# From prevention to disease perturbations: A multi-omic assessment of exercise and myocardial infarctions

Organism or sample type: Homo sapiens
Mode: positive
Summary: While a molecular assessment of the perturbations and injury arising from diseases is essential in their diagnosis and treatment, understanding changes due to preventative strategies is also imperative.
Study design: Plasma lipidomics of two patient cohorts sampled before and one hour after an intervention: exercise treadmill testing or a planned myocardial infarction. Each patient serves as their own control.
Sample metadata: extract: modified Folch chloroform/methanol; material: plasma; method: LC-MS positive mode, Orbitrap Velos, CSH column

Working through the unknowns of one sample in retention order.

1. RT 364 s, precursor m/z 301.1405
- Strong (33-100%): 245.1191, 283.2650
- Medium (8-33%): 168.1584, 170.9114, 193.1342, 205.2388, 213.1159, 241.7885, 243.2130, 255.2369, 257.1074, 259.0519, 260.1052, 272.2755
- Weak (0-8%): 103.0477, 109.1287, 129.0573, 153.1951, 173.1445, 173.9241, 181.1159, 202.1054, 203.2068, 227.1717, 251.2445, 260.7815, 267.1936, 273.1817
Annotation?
Best ion formula, uncertain: C16H22NaO4+. This scan alone may not settle the call.

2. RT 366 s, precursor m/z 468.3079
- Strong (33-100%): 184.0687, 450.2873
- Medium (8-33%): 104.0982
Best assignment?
The ion is C22H47NO7P+. Some main peaks are unassigned, so the spectrum may be mixed.

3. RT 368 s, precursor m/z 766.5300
- Strong (33-100%): 133.0858 [C6H13O3+], 177.1121 [C8H17O4+], 247.2057 [C17H27O+], 291.2319 [C19H31O2+]
- Medium (8-33%): 121.0647 [C8H9O+], 131.0703 [C6H11O3+], 147.0805 [C10H11O+], 165.0911 [C10H13O2+], 175.0966 [C8H15O4+], 273.2214 [C19H29O+], 292.2351, 335.2579 [C21H35O3+]
- Weak (0-8%): 149.0961 [C10H13O+], 191.1067 [C12H15O2+], 193.1223 [C12H17O2+], 209.1172 [C12H17O3+], 211.1328 [C12H19O3+], 221.1386 [C10H21O5+], 235.1329 [C14H19O3+], 248.2089, 289.2526 [C20H33O+], 317.2473 [C21H33O2+], 766.5294 [C39H76NO13+ (precursor)]
Which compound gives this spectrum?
[M+NH4]+ of C39H72O13; a weak lead is CCCCCCCCCc1ccc(OCCOCCOCCOCCOCCOCCOCCOCCOCCOCCOCCOCCO)cc1 or something close to it.
Candidates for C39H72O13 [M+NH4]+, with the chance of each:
- 36% CCCCCCCCCc1ccc(OCCOCCOCCOCCOCCOCCOCCOCCOCCOCCOCCOCCO)cc1
- 4% CCC(C)CCC(CC)c1ccc(OCCOCCOCCOCCOCCOCCOCCOCCOCCOCCOCCOCCO)cc1
- 3% CCCCCCC(C)(C)c1ccc(OCCOCCOCCOCCOCCOCCOCCOCCOCCOCCOCCOCCO)cc1
- 57% none of these

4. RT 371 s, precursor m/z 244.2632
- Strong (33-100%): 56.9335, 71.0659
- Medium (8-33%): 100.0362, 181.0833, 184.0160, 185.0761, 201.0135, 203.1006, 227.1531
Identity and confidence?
Best ion formula, uncertain: C15H34NO+. Some main peaks are unassigned, so the spectrum may be mixed.

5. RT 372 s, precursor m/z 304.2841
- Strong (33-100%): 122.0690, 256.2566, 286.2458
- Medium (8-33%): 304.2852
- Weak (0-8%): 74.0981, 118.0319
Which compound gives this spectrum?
Best ion formula, uncertain: C17H38NO3+. This scan alone may not settle the call. Some main peaks are unassigned, so the spectrum may be mixed.

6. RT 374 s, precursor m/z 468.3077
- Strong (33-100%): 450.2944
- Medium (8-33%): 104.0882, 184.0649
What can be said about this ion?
The ion is C22H47NO7P+. This scan alone may not settle the call.

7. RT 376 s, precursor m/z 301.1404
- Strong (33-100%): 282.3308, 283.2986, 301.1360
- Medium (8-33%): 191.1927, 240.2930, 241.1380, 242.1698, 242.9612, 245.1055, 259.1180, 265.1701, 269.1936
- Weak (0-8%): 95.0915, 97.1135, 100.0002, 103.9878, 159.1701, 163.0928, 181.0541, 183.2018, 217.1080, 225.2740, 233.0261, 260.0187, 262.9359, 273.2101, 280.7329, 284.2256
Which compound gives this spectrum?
Best ion formula, uncertain: C16H22NaO4+. Another ion of the same compound would help confirm this.

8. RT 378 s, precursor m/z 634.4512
- Strong (33-100%): 133.0860 [C6H13O3+], 247.2059 [C17H27O+], 291.2320 [C19H31O2+]
- Medium (8-33%): 121.0648 [C8H9O+], 147.0806 [C10H11O+], 149.0962 [C10H13O+], 165.0912 [C10H13O2+], 177.1122 [C8H17O4+], 209.1173 [C12H17O3+], 292.2352
- Weak (0-8%): 131.0704 [C6H11O3+], 163.1120 [C11H15O+], 191.1068 [C12H15O2+], 193.1224 [C12H17O2+], 248.2091, 273.2216 [C19H29O+], 335.2580 [C21H35O3+]
What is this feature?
[M+NH4]+ of C33H60O10; best candidate, uncertain: Nonoxynol-9, CCCCCCCCCc1ccc(OCCOCCOCCOCCOCCOCCOCCOCCOCCO)cc1.
Candidates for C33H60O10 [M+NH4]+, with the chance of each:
- 53% Nonoxynol-9, CCCCCCCCCc1ccc(OCCOCCOCCOCCOCCOCCOCCOCCOCCO)cc1
- 7% CCC(C)CCC(CC)c1ccc(OCCOCCOCCOCCOCCOCCOCCOCCOCCO)cc1
- 6% CCC(C)CC(C)(CC)c1ccc(OCCOCCOCCOCCOCCOCCOCCOCCOCCO)cc1
- 5% CCCCCCC(C)(C)c1ccc(OCCOCCOCCOCCOCCOCCOCCOCCOCCO)cc1
- 29% none of these

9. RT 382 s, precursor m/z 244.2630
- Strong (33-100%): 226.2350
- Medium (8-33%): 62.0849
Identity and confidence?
Best ion formula, uncertain: C15H34NO+. This scan alone may not settle the call. Some main peaks are unassigned, so the spectrum may be mixed.

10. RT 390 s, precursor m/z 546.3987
- Strong (33-100%): 121.0647 [C8H9O+], 133.0859, 165.0911 [C10H13O2+], 247.2058 [C17H27O+], 291.2319 [C19H31O2+]
- Medium (8-33%): 147.0805 [C10H11O+], 177.1121, 184.0734 [C9H12O4+•], 185.0770, 209.1172 [C12H17O3+], 403.2326 [C20H35O8+ (C9H21N lost)]
- Weak (0-8%): 119.0855 [C9H11+], 149.0961 [C10H13O+], 163.1118 [C11H15O+], 186.0777, 191.1067 [C12H15O2+], 273.2213 [C19H29O+], 315.1802 [C16H27O6+], 335.2580, 359.2062 [C18H31O7+ (C11H25NO lost)], 529.3737 [C29H53O8+ (NH3 lost)]
Identity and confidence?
[M+NH4]+ of C29H52O8; a weak lead is CCCCCCCCCc1ccc(OCCOCCOCCOCCOCCOCCOCCO)cc1 or something close to it.
Candidates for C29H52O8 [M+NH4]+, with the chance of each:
- 21% CCCCCCCCCc1ccc(OCCOCCOCCOCCOCCOCCOCCO)cc1
- 17% CCCCCCC(C)(C)c1ccc(OCCOCCOCCOCCOCCOCCOCCO)cc1
- 62% none of these

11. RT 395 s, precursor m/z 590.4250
- Strong (33-100%): 133.0858, 165.0910 [C10H13O2+], 247.2057 [C17H27O+], 291.2318 [C19H31O2+]
- Medium (8-33%): 104.1068, 121.0647 [C8H9O+], 147.0804 [C10H11O+], 177.1120, 209.1171 [C12H17O3+], 531.2476
- Weak (0-8%): 131.0703 [C6H11O3+], 149.0961 [C10H13O+], 163.1117 [C11H15O+], 191.1066 [C12H15O2+], 273.2211 [C19H29O+], 335.2581, 447.2589 [C22H39O9+ (C9H21N lost)]
What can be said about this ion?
[M+NH4]+ of C31H56O9; a weak lead is CCCCCCCCCc1ccc(OCCOCCOCCOCCOCCOCCOCCOCCO)cc1 or something close to it. Class: Phenol ethers.
Candidates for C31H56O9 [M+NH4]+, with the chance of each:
- 40% CCCCCCCCCc1ccc(OCCOCCOCCOCCOCCOCCOCCOCCO)cc1
- 8% CCCCCCC(C)(C)c1ccc(OCCOCCOCCOCCOCCOCCOCCOCCO)cc1
- 4% CCCCC(CCCC)c1ccc(OCCOCCOCCOCCOCCOCCOCCOCCO)cc1
- 4% CCC(C)CCC(CC)c1ccc(OCCOCCOCCOCCOCCOCCOCCOCCO)cc1
- 44% none of these

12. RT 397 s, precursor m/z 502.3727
- Strong (33-100%): 121.0646 [C8H9O+], 133.0858, 165.0910 [C10H13O2+], 247.2056 [C17H27O+], 291.2318, 359.2062 [C18H31O7+ (C9H21N lost)]
- Medium (8-33%): 147.0804 [C10H11O+], 177.1121, 209.1171 [C12H17O3+], 271.1537 [C14H23O5+], 315.1800 [C16H27O6+ (C11H25NO lost)], 361.2735, 485.3475 [C27H49O7+ (NH3 lost)]
- Weak (0-8%): 149.0961 [C10H13O+], 163.1118 [C11H15O+], 191.1066 [C12H15O2+], 203.1796 [C15H23+], 335.2581, 443.2559
Best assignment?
[M+NH4]+ of C27H48O7; a weak lead is CCCCCCCCCc1ccc(OCCOCCOCCOCCOCCOCCO)cc1 or something close to it.
Candidates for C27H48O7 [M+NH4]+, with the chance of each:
- 37% CCCCCCCCCc1ccc(OCCOCCOCCOCCOCCOCCO)cc1
- 29% CCCCCCC(C)(C)c1ccc(OCCOCCOCCOCCOCCOCCO)cc1
- 4% CCC(C)CCC(CC)c1ccc(OCCOCCOCCOCCOCCOCCO)cc1
- 30% none of these

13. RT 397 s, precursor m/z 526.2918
- Strong (33-100%): 385.2485 [C21H38O4P+ (C6H7NO3 lost)], 508.2565 [C27H41O7P+•]
Best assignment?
The ion is C27H45NO7P+. This scan alone may not settle the call.

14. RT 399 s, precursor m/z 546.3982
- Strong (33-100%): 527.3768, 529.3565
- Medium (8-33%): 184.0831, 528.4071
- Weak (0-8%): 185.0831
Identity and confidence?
The ion is C29H56NO8+. This scan alone may not settle the call.

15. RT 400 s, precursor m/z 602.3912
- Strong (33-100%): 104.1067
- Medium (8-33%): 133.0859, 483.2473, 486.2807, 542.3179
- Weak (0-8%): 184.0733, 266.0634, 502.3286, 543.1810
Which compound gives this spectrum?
Fragments with one fitting formula: 133.0859 C6H13O3+, 104.1067 C5H14NO+. Commonly read as 104.1067 (choline), though other structures fit.

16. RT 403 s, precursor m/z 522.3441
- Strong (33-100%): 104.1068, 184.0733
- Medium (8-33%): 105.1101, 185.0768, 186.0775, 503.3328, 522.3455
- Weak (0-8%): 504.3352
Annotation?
Tentatively the lipid LPC 18:2 (C26H50NO7P, [M+H]+). The selected precursor is its M+2 isotope peak.

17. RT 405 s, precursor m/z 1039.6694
- Strong (33-100%): 104.1068 [C5H14NO+], 184.0734 [C5H15NO4P+], 520.3404
- Medium (8-33%): 502.3300, 521.3431
- Weak (0-8%): 185.0769, 503.3334
Which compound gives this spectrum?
Best ion formula, uncertain: C52H101N2O14P2+.

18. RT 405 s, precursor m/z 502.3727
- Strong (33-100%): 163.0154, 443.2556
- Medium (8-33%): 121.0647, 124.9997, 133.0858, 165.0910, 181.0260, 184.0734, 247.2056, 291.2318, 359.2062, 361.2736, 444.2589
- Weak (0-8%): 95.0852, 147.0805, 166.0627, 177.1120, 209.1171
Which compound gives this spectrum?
Best ion formula, uncertain: C27H52NO7+.

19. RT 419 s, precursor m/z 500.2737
- Strong (33-100%): 457.2326 [C21H39NaO7P+ (C2H5N lost)]
- Medium (8-33%): 337.2740 [C21H37O3+ (C2H7NNaO4P lost)], 439.2222 [C21H37NaO6P+ (C2H7NO lost)]
Annotation?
Tentatively the lipid LPE 18:2 (C23H44NO7P, [M+Na]+).
